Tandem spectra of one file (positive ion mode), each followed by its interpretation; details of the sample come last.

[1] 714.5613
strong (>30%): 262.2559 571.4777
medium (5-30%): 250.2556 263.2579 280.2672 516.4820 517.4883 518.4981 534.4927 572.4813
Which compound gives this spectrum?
Tentative composition C40H76NO9+. A better scan would help confirm this. Some main peaks are unassigned, so the spectrum may be mixed. Observed at 10.0 min.

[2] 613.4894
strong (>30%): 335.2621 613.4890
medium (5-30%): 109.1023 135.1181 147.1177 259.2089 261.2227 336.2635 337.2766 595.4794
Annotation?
Composition C39H65O5+; not identified further. Class: Glycerolipids. Estimated probability 1.00. Observed at 10.2 min.
Peaks: 109.1023 C8H13+; 135.1181 C10H15+; 147.1177 C11H15+; 261.2227 C18H29O+; 337.2766 C21H37O3+

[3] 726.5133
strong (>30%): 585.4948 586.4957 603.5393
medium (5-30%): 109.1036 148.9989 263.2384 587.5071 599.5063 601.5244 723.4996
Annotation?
Composition C40H73NO8P+; not identified further. A better scan would help confirm this. Observed at 10.4 min.

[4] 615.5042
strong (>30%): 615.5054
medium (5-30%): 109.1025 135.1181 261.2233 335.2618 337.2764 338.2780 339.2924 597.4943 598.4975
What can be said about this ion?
Mass differences fit H2O to 597.4943. By mass alone: 135.1181 C10H15+, 109.1025 C8H13+. Candidate ion formulas, none certain: C33H67N4O6+ (96% of fragment height). Observed at 10.5 min.

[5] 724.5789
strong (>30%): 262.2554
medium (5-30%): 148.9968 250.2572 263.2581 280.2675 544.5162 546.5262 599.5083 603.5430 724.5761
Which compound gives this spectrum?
Tentatively the lipid HexCer 36:3;O2 (C42H77NO8, [M+H]+). Estimated probability 0.52. Observed at 10.6 min.
Peaks: 262.2554 C18H32N+; 546.5262 C36H68NO2+; 599.5083 C39H67O4+; 724.5761 C42H78NO8+ precursor

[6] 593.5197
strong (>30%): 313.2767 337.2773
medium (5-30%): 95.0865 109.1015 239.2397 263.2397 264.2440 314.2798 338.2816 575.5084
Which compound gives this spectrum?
Tentative composition C37H69O5+. Observed at 10.6 min.
Peaks: 95.0865 C7H11+; 109.1015 C8H13+; 313.2767 C19H37O3+; 575.5084 C37H67O4+ (H2O lost)

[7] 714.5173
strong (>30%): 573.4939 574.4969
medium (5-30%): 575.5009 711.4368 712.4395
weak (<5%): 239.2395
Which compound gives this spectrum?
Ion C40H74O8P+, likely [M+H]+ of C40H73O8P; structure open. What was isolated is the M+1 isotope of that ion. Estimated probability 0.71. Observed at 10.7 min.

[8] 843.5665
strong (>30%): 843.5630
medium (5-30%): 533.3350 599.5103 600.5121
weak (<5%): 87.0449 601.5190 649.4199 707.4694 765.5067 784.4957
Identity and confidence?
Mass differences fit C3H9N to 784.4957. By mass alone: 87.0449 C4H7O2+. Observed at 10.8 min.

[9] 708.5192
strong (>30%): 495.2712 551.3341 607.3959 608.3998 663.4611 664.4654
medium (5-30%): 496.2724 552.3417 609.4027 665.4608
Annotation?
Mass differences fit C2H7N to 663.4611. Candidate ion formulas, none certain: C37H75NO9P+ (89% of fragment height). Observed at 11.8 min.

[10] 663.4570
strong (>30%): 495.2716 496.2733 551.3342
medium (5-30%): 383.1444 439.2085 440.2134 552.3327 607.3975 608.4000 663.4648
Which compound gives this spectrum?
Composition C42H64O4P+; not identified further. Some main peaks are unassigned, so the spectrum may be mixed. Observed at 11.9 min.

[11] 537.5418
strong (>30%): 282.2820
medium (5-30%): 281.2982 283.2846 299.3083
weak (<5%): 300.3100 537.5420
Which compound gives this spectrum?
Ion C34H69N2O2+, likely [M+H]+ of C34H68N2O2; structure open. A better scan would help confirm this. Estimated probability 0.80. Observed at 12.0 min.
Ranked candidates for C34H68N2O2 [M+H]+: N-[2-(hexadecanoylamino)ethyl]hexadecanamide, CCCCCCCCCCCCCCCC(=O)NCCNC(=O)CCCCCCCCCCCCCCC (46%); other (54%)
Peaks: 282.2820 C18H36NO+; 299.3083 C18H39N2O+

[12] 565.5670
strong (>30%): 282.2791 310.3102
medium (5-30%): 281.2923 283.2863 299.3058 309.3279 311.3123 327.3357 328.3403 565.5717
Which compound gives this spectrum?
[M+H]+ of C36H72N2O2; a weak lead is N-[2-(hexadecanoylamino)ethyl]octadecanamide, CCCCCCCCCCCCCCCCCC(=O)NCCNC(=O)CCCCCCCCCCCCCCC or something close to it. Class: Fatty Acyls. Estimated probability 0.58. Observed at 13.1 min.
Ranked candidates for C36H72N2O2 [M+H]+: N-[2-(hexadecanoylamino)ethyl]octadecanamide, CCCCCCCCCCCCCCCCCC(=O)NCCNC(=O)CCCCCCCCCCCCCCC (58%); other (42%)
Peaks: 281.2923 C18H37N2+; 282.2791 C18H36NO+; 299.3058 C18H39N2O+; 309.3279 C20H41N2+; 310.3102 C20H40NO+; 327.3357 C20H43N2O+; 565.5717 C36H73N2O2+ precursor

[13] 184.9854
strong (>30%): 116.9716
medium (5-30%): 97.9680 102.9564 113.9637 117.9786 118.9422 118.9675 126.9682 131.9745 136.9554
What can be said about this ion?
Likely inorganic or metal-containing ion. Estimated probability 0.80. Observed at 13.3 min.

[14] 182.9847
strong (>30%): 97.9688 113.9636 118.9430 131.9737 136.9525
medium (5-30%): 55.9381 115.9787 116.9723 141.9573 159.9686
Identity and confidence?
Likely inorganic or metal-containing ion. Estimated probability 0.80. Observed at 13.4 min.

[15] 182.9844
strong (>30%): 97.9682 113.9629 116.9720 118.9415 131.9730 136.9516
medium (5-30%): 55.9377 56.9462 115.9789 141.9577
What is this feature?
Likely inorganic or metal-containing ion. Estimated probability 0.80. Observed at 13.6 min.

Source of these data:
Source given for the study: food metagenome
Mass spectrometer: maXis
Preparation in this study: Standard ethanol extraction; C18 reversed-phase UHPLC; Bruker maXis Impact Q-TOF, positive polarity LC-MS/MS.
Study design: Global FoodOmics survey of metabolites in many fruits and vegetables, extracted with ethanol. Each run is a different food item, with no experimental treatment groups, plus blanks and a standard mix.
Run details: method: C18 RP-UHPLC, positive mode, maXis Impact; extract: ethanol; treatment: raw; material: white asparagus
Project: GFOP - Food - Plate12 fruit vegetable
